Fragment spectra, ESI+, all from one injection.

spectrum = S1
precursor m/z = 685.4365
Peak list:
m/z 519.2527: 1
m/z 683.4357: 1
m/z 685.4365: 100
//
The ion is C42H63NaO4P+. This ion alone may not settle the call. RT 483 s.

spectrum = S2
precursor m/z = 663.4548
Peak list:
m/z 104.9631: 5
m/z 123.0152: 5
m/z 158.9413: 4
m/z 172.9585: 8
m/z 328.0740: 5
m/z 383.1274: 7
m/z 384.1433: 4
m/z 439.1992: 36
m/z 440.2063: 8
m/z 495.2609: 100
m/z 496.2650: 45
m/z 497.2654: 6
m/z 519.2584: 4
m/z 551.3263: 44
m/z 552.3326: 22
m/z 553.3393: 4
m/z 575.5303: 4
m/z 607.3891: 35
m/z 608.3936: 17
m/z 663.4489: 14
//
The ion is C42H64O4P+. This scan alone may not settle the call. RT 510 s.

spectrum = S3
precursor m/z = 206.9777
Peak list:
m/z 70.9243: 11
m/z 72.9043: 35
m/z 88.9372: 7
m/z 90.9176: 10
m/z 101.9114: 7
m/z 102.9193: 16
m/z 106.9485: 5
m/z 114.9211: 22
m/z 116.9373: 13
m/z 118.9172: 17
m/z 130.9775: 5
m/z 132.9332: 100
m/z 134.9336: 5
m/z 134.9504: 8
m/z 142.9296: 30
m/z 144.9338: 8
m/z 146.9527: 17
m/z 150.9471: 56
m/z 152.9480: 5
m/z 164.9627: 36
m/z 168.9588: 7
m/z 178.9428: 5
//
Likely inorganic or metal-containing ion. RT 580 s.

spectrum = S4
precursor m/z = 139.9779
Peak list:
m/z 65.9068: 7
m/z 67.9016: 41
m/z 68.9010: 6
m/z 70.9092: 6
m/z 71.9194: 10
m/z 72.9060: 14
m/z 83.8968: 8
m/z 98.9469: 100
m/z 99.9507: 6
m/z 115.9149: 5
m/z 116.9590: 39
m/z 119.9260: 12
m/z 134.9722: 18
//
Likely inorganic or metal-containing ion. RT 577 s.

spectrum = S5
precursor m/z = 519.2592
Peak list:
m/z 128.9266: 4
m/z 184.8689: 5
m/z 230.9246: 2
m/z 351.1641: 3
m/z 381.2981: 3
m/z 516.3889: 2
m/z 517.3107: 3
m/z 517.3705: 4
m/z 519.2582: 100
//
Tentative composition C27H34F3N4O3+. RT 379 s.

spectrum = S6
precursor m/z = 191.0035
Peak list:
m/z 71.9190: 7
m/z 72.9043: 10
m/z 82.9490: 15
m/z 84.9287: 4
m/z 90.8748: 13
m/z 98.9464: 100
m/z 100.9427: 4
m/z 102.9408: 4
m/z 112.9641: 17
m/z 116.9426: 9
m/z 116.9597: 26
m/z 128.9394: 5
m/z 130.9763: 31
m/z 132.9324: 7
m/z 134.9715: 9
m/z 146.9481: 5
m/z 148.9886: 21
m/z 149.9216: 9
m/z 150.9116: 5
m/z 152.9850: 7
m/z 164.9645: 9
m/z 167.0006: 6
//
Likely inorganic or metal-containing ion. RT 578 s.

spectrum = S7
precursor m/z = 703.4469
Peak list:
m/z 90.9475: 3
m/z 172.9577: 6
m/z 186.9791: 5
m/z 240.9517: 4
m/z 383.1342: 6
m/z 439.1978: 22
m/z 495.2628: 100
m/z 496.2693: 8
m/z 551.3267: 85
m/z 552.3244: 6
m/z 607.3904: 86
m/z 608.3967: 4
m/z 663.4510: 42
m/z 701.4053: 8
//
Tentative composition C42H65NaO5P+. RT 510 s.
Assigned peaks: m/z 495.2628 C28H41NaO4P+; m/z 186.9791 C6H4O5P+

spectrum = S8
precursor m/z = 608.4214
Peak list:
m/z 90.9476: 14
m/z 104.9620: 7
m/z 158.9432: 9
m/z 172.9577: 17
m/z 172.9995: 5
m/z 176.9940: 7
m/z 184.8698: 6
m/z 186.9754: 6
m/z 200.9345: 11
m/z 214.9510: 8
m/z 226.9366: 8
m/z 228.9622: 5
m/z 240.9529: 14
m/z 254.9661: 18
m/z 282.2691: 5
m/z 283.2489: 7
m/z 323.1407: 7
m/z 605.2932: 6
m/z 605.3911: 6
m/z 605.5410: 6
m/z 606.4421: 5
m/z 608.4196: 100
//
Tentative composition C31H64NO6P2+. This scan alone may not settle the call. RT 478 s.

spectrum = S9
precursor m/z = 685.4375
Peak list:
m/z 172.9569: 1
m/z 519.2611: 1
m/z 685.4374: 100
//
The ion is C42H63NaO4P+. This ion alone may not settle the call. RT 446 s.

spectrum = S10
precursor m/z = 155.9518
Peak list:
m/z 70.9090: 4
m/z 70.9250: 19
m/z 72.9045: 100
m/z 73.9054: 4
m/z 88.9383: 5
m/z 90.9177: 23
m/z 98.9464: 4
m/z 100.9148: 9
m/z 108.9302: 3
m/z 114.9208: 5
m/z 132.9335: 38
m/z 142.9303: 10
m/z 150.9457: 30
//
Likely inorganic or metal-containing ion. RT 571 s.

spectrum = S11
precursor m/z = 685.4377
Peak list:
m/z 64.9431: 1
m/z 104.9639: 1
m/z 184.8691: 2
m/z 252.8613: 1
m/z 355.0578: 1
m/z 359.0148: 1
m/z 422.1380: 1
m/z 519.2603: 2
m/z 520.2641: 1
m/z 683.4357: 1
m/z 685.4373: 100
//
Tentative composition C42H63NaO4P+. This ion alone may not settle the call. RT 415 s.

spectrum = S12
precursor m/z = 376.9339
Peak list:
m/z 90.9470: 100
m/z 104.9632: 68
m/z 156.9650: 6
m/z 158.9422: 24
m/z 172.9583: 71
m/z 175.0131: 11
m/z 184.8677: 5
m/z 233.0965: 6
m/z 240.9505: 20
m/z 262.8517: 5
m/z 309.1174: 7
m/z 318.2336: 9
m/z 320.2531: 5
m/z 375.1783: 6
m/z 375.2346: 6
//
Likely inorganic or metal-containing ion. RT 456 s.

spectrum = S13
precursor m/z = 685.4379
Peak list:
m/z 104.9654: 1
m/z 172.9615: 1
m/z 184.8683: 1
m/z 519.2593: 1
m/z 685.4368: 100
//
The ion is C42H63NaO4P+. This ion alone may not settle the call. RT 444 s.

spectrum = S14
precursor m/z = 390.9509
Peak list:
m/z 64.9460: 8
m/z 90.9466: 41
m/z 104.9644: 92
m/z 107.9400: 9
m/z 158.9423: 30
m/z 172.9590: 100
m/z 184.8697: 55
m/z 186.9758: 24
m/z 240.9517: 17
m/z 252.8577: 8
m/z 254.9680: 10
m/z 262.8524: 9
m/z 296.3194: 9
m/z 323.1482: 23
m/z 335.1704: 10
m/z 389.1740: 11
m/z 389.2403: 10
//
Likely inorganic or metal-containing ion. RT 552 s.

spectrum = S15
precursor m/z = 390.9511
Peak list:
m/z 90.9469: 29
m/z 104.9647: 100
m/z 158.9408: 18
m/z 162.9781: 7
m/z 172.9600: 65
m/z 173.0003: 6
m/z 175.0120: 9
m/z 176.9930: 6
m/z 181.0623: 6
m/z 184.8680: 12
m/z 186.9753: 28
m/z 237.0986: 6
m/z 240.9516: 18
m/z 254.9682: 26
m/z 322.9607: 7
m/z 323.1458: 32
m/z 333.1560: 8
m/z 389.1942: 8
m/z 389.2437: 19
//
Likely inorganic or metal-containing ion. RT 488 s.

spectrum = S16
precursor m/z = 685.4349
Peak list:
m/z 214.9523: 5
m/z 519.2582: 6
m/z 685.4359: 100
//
The ion is C42H63NaO4P+. This ion alone may not settle the call. RT 378 s.

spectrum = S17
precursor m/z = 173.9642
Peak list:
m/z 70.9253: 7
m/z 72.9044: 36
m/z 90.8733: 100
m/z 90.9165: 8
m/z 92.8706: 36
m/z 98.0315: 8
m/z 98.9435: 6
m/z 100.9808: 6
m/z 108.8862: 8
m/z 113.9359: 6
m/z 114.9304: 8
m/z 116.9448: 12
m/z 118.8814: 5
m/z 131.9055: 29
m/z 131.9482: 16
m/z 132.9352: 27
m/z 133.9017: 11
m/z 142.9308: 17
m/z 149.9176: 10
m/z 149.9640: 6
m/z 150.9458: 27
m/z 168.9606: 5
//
Likely inorganic or metal-containing ion. RT 570 s.

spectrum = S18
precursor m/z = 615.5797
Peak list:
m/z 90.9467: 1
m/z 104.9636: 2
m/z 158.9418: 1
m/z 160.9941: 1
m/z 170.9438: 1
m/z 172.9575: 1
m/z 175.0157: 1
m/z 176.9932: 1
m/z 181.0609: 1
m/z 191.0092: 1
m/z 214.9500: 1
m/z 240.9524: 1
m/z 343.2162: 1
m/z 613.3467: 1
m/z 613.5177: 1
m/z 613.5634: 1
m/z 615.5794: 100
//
Likely inorganic or metal-containing ion. This scan alone may not settle the call. RT 539 s.

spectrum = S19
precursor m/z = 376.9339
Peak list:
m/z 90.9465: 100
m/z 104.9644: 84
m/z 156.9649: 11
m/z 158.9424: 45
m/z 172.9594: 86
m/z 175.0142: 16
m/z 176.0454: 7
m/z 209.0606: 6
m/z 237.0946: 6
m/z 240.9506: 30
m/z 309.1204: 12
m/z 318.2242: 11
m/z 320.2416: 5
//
Likely inorganic or metal-containing ion. RT 483 s.

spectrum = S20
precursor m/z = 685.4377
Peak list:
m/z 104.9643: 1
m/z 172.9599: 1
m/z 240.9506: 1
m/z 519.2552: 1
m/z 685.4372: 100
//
The ion is C42H63NaO4P+. This ion alone may not settle the call. RT 480 s.

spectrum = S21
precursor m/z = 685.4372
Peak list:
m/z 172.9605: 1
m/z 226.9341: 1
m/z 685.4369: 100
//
The ion is C42H63NaO4P+. This ion alone may not settle the call. RT 482 s.

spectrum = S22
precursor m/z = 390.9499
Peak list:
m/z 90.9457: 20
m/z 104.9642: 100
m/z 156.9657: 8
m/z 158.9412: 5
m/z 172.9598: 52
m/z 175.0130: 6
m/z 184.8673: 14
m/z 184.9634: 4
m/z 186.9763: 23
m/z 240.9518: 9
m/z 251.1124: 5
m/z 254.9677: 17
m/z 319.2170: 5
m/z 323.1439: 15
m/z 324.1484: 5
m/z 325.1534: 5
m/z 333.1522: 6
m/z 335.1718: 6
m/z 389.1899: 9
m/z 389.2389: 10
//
Likely inorganic or metal-containing ion. RT 460 s.

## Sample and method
Organism listed for the study: Skin microbe isolates
Mass spectrometer: impact HD
Preparation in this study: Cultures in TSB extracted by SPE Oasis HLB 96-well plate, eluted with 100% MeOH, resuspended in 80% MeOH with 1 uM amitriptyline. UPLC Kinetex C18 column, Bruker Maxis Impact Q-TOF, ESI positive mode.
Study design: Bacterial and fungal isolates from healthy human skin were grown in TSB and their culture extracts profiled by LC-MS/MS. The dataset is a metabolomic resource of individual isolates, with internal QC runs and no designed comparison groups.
Medium: TSB
Material: culture extract of skin isolate
Extract: SPE HLB, 100% MeOH elution
Setting: human skin isolate
Dataset: Human Skin Microbiome Isolates
